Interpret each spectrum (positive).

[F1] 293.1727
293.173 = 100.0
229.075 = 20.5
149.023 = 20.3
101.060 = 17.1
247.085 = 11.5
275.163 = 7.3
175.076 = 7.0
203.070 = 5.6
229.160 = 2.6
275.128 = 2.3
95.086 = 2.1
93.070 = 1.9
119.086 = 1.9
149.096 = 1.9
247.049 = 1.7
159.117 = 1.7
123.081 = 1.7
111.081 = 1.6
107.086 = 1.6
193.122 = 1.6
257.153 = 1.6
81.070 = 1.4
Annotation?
Ion formula probably C15H26NaO4+. This spectrum alone may not be enough to confirm it. RT = 508 s

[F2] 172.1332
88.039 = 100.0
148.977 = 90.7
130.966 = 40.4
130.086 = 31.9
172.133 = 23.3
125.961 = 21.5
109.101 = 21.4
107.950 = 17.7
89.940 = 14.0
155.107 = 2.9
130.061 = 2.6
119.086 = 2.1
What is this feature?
Ion formula C9H18NO2+; adduct and structure open. This scan alone may not settle the call. Much of the strong signal is not assigned to this ion. RT = 508 s

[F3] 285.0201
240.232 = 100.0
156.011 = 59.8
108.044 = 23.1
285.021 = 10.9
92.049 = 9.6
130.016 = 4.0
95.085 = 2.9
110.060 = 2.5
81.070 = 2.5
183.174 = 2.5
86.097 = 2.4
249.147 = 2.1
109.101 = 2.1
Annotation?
Ion formula C10H10ClN4O2S+; adduct and structure open. This scan alone may not settle the call. RT = 508 s
